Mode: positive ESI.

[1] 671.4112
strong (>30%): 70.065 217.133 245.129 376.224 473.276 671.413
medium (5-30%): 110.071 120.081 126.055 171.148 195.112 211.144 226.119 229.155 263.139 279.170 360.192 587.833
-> Tentatively CC(C)CC(NC(=O)C(Cc1ccccc1)NC(=O)C1CCCN1C(=O)C1CCCN1C(=O)C(NC(=O)C(N)C(C)C)C(C)C)C(=O)O or a related isomer (C35H54N6O7, [M+H]+). Class: Polypeptides. (p = 0.52). Retention time: 6.3 min.
Candidates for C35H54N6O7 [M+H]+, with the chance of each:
CC(C)CC(NC(=O)C(Cc1ccccc1)NC(=O)C1CCCN1C(=O)C1CCCN1C(=O)C(NC(=O)C(N)C(C)C)C(C)C)C(=O)O: 0.32
CCC(C)C(NC(=O)C(Cc1ccccc1)NC(=O)C1CCCN1C(=O)C1CCCN1C(=O)C(NC(=O)C(N)C(C)C)C(C)C)C(=O)O (in silico): 0.06
other: 0.62
Peak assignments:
70.065 = C4H8N+
110.071 = C5H8N3+
120.081 = C8H10N+
126.055 = C6H8NO2+
171.148 = C9H19N2O+
195.112 = C10H15N2O2+
211.144 = C11H19N2O2+
217.133 = C13H17N2O+
245.129 = C14H17N2O2+
263.139 = C14H19N2O3+
279.170 = C15H23N2O3+
360.192 = C19H26N3O4+
473.276 = C25H37N4O5+
671.413 = C35H55N6O7+ precursor

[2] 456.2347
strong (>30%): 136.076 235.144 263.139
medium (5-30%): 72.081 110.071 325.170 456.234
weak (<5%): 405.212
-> Small ions: 136.076 C8H10NO+, 72.081 C4H10N+. Retention time: 6.4 min.

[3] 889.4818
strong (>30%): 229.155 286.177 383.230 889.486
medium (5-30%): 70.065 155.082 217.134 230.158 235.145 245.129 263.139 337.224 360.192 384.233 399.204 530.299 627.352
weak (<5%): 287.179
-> Small ions: 155.082 C7H11N2O2+, 70.065 C4H8N+. Retention time: 6.4 min.

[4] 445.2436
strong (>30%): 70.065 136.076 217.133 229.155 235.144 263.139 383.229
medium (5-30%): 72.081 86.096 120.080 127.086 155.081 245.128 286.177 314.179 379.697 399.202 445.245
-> Neutral losses: C2H6O to 399.202. Small ions: 155.081 C7H11N2O2+, 136.076 C8H10NO+, 127.086 C6H11N2O+, 120.080 C8H10N+, 86.096 C5H12N+, 72.081 C4H10N+, 70.065 C4H8N+. Tentative formulas, best first: C23H33N4O5+ (94% of fragment height). Retention time: 6.3 min.

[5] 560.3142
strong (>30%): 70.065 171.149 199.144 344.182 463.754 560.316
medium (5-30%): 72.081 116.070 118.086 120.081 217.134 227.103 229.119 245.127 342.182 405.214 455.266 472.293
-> Small ions: 171.149 C9H19N2O+, 120.081 C8H10N+, 118.086 C5H12NO2+, 116.070 C5H10NO2+, 72.081 C4H10N+, 70.065 C4H8N+. Retention time: 6.4 min.

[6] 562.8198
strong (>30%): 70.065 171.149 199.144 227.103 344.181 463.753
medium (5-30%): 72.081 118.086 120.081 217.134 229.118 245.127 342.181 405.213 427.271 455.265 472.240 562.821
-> Small ions: 171.149 C9H19N2O+, 120.081 C8H10N+, 118.086 C5H12NO2+, 72.081 C4H10N+, 70.065 C4H8N+. Retention time: 6.3 min.

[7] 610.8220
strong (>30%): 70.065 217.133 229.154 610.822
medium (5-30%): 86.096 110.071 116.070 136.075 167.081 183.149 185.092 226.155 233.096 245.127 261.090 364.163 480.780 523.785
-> Small ions: 136.075 C8H10NO+, 116.070 C5H10NO2+, 110.071 C5H8N3+, 86.096 C5H12N+, 70.065 C4H8N+. Retention time: 6.3 min.

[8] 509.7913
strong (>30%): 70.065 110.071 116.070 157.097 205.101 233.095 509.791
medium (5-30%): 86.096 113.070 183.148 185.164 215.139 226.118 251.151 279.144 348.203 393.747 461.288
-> Small ions: 157.097 C7H13N2O2+, 116.070 C5H10NO2+, 113.070 C5H9N2O+, 110.071 C5H8N3+, 86.096 C5H12N+, 70.065 C4H8N+. Retention time: 6.3 min.

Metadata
Instrument: impact II
Preparation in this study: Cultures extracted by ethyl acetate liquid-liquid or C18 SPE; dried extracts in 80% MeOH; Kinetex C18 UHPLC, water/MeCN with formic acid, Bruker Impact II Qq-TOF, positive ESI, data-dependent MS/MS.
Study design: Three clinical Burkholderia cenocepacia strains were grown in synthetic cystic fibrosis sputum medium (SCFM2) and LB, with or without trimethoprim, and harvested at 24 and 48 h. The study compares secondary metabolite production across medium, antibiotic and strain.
Medium: LB
Run type: medium control
Time: 24 h
Treatment: vehicle (DMSO)
Extract: C18 solid-phase extraction
Project: Burkholderia trimethoprim SCFM2vsLB
Keywords: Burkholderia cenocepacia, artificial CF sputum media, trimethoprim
